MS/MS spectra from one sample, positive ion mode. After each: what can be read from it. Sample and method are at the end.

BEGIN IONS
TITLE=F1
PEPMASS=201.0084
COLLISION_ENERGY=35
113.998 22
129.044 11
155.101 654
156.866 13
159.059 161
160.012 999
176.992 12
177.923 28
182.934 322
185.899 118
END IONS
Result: Reads as inorganic or metal-containing ion. A better scan would help confirm this. RT = 3.3 min

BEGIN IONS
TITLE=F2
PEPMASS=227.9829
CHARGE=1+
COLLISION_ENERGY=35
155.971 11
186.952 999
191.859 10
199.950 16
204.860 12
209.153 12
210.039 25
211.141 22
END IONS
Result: Reads as inorganic or metal-containing ion. RT = 3.3 min

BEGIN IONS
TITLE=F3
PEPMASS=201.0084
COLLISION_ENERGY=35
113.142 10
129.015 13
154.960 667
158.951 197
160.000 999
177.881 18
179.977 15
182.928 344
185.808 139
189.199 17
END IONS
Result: Reads as inorganic or metal-containing ion. A better scan would help confirm this. RT = 3.4 min

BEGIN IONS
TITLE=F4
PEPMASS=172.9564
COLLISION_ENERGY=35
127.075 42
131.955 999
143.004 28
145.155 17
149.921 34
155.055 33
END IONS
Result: Reads as inorganic or metal-containing ion. The spectrum may be mixed. RT = 3.4 min

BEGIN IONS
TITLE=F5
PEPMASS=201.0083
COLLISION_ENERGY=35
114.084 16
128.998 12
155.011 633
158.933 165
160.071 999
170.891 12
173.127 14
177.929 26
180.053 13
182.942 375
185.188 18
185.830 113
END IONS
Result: Reads as inorganic or metal-containing ion. A better scan would help confirm this. RT = 3.4 min

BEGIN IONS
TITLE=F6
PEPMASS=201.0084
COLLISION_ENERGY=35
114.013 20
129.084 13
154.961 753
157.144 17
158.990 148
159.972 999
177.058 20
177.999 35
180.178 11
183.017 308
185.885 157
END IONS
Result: Reads as inorganic or metal-containing ion. A better scan would help confirm this. The spectrum may be mixed. RT = 3.5 min

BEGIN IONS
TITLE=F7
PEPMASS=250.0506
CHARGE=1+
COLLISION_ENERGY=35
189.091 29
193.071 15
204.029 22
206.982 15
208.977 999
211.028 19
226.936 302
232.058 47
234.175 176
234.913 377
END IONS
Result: Reads as inorganic or metal-containing ion. RT = 3.6 min

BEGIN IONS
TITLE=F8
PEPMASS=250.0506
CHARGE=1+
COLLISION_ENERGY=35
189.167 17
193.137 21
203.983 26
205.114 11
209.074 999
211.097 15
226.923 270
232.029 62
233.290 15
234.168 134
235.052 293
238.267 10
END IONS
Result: Reads as inorganic or metal-containing ion. A better scan would help confirm this. RT = 3.6 min

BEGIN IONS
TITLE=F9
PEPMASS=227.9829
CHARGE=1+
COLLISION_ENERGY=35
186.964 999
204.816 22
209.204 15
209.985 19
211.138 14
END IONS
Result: Reads as inorganic or metal-containing ion. RT = 3.6 min

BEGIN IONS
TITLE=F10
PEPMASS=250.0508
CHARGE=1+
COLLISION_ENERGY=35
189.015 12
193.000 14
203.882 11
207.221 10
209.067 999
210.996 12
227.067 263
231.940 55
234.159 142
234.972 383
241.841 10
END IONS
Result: Reads as inorganic or metal-containing ion. A better scan would help confirm this. RT = 3.7 min

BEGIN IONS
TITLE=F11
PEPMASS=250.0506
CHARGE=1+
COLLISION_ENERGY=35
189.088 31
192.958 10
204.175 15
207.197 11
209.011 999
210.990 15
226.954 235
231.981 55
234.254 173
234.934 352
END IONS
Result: Reads as inorganic or metal-containing ion. A better scan would help confirm this. RT = 3.7 min

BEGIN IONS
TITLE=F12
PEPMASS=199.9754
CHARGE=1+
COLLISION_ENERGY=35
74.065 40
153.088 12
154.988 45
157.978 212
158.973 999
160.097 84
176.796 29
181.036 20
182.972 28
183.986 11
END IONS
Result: Reads as inorganic or metal-containing ion. The spectrum may be mixed. RT = 3.7 min

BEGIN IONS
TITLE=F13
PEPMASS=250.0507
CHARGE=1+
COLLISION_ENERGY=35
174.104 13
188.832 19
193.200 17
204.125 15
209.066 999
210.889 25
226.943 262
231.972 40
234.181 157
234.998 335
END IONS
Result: Reads as inorganic or metal-containing ion. A better scan would help confirm this. RT = 3.7 min

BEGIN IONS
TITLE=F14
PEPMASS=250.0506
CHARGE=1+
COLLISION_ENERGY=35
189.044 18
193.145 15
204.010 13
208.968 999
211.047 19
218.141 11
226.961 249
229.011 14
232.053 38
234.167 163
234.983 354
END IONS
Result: Reads as inorganic or metal-containing ion. RT = 3.8 min

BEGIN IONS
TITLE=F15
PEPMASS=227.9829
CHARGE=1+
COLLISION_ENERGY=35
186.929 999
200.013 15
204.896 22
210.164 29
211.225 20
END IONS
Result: Reads as inorganic or metal-containing ion. RT = 3.8 min

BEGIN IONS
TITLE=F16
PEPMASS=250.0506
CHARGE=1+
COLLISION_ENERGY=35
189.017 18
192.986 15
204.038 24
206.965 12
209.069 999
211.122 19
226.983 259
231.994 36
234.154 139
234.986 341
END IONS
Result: Reads as inorganic or metal-containing ion. A better scan would help confirm this. RT = 3.8 min

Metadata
Listed for the study as a whole: Physcomitrium patens, blank sample
MS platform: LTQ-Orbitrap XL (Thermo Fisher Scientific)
Sample metadata: organism: Physcomitrium patens; treatment: 18O treatment; tissue: gametophore; strain: Gransden
Project: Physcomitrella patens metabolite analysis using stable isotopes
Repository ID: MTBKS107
